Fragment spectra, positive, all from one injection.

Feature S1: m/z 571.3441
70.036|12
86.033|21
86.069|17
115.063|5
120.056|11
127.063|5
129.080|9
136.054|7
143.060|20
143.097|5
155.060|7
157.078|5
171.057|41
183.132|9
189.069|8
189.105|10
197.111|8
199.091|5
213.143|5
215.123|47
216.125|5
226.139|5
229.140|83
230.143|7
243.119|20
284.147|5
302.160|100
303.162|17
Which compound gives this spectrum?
Low-mass fragments fit 143.060 C9H7N2+, 120.056 C6H6N3+. RT 3.1 min.

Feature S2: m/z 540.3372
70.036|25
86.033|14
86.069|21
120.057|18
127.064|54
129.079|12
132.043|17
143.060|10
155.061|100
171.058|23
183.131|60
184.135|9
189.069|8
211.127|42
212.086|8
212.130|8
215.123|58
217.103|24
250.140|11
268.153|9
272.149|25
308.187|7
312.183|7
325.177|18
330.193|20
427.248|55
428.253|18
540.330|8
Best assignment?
Low-mass fragments fit 155.061 C10H7N2+, 143.060 C9H7N2+. RT 2.9 min.

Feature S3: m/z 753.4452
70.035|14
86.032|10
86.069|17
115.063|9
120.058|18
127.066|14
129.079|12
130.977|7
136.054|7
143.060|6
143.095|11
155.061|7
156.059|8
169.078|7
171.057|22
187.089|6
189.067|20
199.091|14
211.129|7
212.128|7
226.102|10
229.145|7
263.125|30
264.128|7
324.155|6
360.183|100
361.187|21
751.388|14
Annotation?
Low-mass fragments fit 155.061 C10H7N2+, 143.060 C9H7N2+. RT 3.7 min.

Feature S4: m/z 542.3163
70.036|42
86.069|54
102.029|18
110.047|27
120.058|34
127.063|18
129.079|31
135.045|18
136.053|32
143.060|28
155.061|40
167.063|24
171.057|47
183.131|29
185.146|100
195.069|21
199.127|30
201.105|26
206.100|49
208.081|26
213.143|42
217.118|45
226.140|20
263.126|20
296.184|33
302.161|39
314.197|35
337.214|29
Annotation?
Low-mass fragments fit 155.061 C10H7N2+, 143.060 C9H7N2+. RT 3.1 min.

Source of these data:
Organism: Bacillus sp.
MS platform: impact HD
Extract: SPE HLB, 100% MeOH elution
Medium: TSB
Setting: human skin isolate
Material: culture extract of skin isolate
Project: Human Skin Microbiome Isolates
Repository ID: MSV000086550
